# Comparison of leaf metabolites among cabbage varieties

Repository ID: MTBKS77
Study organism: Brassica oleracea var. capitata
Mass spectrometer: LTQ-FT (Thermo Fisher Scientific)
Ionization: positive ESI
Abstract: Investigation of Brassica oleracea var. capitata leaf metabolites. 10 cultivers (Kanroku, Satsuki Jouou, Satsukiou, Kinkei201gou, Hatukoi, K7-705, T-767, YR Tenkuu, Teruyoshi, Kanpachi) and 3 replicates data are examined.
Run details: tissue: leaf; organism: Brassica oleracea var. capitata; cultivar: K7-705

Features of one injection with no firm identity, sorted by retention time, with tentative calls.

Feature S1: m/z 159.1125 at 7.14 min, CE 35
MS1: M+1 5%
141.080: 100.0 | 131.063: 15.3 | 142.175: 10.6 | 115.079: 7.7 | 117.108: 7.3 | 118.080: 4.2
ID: The ion is C7H15N2O2+. A better scan would help confirm this. Some main peaks are unassigned, so the spectrum may be mixed.

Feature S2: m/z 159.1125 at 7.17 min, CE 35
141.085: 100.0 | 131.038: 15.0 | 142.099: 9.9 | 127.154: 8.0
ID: The ion is C7H15N2O2+. A better scan would help confirm this. Some main peaks are unassigned, so the spectrum may be mixed.

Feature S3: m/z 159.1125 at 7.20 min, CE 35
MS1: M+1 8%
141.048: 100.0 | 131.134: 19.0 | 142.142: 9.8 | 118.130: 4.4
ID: The ion is C7H15N2O2+. A better scan would help confirm this. Some main peaks are unassigned, so the spectrum may be mixed.

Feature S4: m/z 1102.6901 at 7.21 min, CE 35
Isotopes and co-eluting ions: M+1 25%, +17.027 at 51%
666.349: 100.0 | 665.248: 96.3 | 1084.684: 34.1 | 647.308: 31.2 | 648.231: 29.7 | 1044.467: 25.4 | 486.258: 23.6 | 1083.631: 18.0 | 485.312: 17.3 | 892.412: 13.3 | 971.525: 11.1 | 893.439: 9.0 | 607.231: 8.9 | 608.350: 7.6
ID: Tentatively Aureobasidin A, CCC(C)C1NC(=O)C2CCCN2C(=O)C(Cc2ccccc2)N(C)C(=O)C(Cc2ccccc2)NC(=O)C(C(C)C)N(C)C(=O)C(C(C)CC)OC(=O)C(C(C)(C)O)N(C)C(=O)C(CC(C)C)NC(=O)C(C(C)C)N(C)C1=O or a related isomer (C60H92N8O11, [M+H]+). What was isolated is the M+1 isotope of that ion.

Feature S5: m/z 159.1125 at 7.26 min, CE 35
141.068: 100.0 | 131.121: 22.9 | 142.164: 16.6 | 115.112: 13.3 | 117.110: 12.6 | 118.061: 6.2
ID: The ion is C7H15N2O2+. A better scan would help confirm this. Some main peaks are unassigned, so the spectrum may be mixed.

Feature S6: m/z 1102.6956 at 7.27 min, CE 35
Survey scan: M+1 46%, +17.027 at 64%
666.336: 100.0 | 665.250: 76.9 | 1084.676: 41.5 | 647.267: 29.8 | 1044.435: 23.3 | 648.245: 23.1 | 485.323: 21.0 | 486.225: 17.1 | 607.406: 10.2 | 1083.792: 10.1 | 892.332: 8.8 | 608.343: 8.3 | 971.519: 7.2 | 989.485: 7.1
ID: Tentatively Aureobasidin A, CCC(C)C1NC(=O)C2CCCN2C(=O)C(Cc2ccccc2)N(C)C(=O)C(Cc2ccccc2)NC(=O)C(C(C)C)N(C)C(=O)C(C(C)CC)OC(=O)C(C(C)(C)O)N(C)C(=O)C(CC(C)C)NC(=O)C(C(C)C)N(C)C1=O or a related isomer (C60H92N8O11, [M+H]+). What was isolated is the M+1 isotope of that ion.

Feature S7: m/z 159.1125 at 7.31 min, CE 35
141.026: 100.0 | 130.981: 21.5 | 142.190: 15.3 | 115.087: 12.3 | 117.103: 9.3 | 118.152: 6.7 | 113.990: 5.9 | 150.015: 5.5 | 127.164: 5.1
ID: The ion is C7H15N2O2+. A better scan would help confirm this. Some main peaks are unassigned, so the spectrum may be mixed.

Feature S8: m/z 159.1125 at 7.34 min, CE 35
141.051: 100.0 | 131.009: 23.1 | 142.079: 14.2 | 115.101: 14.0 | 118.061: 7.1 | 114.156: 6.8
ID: The ion is C7H15N2O2+. A better scan would help confirm this. Some main peaks are unassigned, so the spectrum may be mixed.

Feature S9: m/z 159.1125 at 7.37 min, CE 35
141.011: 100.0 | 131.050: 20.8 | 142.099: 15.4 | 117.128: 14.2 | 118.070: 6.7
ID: The ion is C7H15N2O2+. A better scan would help confirm this. Some main peaks are unassigned, so the spectrum may be mixed.

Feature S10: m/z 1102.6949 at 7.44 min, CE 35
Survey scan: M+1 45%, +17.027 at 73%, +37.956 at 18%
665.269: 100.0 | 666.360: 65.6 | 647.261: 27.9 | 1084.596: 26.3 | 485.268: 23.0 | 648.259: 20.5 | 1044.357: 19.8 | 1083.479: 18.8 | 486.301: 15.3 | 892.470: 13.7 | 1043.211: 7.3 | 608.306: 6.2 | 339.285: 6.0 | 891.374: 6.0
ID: Tentatively Aureobasidin A, CCC(C)C1NC(=O)C2CCCN2C(=O)C(Cc2ccccc2)N(C)C(=O)C(Cc2ccccc2)NC(=O)C(C(C)C)N(C)C(=O)C(C(C)CC)OC(=O)C(C(C)(C)O)N(C)C(=O)C(CC(C)C)NC(=O)C(C(C)C)N(C)C1=O or a related isomer (C60H92N8O11, [M+H]+). What was isolated is the M+1 isotope of that ion.

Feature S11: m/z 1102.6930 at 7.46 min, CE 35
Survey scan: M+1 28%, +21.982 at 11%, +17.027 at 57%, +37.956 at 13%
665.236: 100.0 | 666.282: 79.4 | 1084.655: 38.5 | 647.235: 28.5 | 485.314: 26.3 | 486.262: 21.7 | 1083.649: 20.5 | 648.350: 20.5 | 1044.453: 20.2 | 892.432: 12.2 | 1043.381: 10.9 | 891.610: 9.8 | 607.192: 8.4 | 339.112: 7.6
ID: Tentatively Aureobasidin A, CCC(C)C1NC(=O)C2CCCN2C(=O)C(Cc2ccccc2)N(C)C(=O)C(Cc2ccccc2)NC(=O)C(C(C)C)N(C)C(=O)C(C(C)CC)OC(=O)C(C(C)(C)O)N(C)C(=O)C(CC(C)C)NC(=O)C(C(C)C)N(C)C1=O or a related isomer (C60H92N8O11, [M+H]+). What was isolated is the M+1 isotope of that ion.

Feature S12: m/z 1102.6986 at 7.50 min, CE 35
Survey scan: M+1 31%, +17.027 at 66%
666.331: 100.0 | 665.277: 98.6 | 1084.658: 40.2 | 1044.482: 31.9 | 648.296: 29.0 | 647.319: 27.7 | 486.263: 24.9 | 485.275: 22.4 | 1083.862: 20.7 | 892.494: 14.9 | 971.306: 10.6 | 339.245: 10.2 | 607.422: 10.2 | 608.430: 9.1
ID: Tentatively Aureobasidin A, CCC(C)C1NC(=O)C2CCCN2C(=O)C(Cc2ccccc2)N(C)C(=O)C(Cc2ccccc2)NC(=O)C(C(C)C)N(C)C(=O)C(C(C)CC)OC(=O)C(C(C)(C)O)N(C)C(=O)C(CC(C)C)NC(=O)C(C(C)C)N(C)C1=O or a related isomer (C60H92N8O11, [M+H]+). What was isolated is the M+1 isotope of that ion.

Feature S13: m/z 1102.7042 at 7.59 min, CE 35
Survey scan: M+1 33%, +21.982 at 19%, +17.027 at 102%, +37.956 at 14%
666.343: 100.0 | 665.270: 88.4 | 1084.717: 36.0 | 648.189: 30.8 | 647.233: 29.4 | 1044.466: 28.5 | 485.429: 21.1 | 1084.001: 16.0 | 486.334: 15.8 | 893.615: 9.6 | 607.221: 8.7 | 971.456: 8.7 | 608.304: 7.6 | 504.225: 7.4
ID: Tentatively Aureobasidin A, CCC(C)C1NC(=O)C2CCCN2C(=O)C(Cc2ccccc2)N(C)C(=O)C(Cc2ccccc2)NC(=O)C(C(C)C)N(C)C(=O)C(C(C)CC)OC(=O)C(C(C)(C)O)N(C)C(=O)C(CC(C)C)NC(=O)C(C(C)C)N(C)C1=O or a related isomer (C60H92N8O11, [M+H]+). What was isolated is the M+1 isotope of that ion.

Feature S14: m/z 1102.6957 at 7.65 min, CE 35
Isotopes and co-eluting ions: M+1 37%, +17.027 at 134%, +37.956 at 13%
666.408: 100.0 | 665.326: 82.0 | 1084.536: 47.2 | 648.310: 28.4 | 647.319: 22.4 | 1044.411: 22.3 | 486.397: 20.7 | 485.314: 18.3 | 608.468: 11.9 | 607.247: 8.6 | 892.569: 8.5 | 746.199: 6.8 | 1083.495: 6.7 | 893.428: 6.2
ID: Tentatively Aureobasidin A, CCC(C)C1NC(=O)C2CCCN2C(=O)C(Cc2ccccc2)N(C)C(=O)C(Cc2ccccc2)NC(=O)C(C(C)C)N(C)C(=O)C(C(C)CC)OC(=O)C(C(C)(C)O)N(C)C(=O)C(CC(C)C)NC(=O)C(C(C)C)N(C)C1=O or a related isomer (C60H92N8O11, [M+H]+). What was isolated is the M+1 isotope of that ion.

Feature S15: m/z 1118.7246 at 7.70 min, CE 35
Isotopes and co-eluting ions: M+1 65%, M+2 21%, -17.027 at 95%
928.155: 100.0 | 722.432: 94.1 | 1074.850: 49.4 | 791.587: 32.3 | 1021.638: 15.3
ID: Tentative composition C60H96N9O11+. Another ion of the same compound would help confirm this. Some main peaks are unassigned, so the spectrum may be mixed.
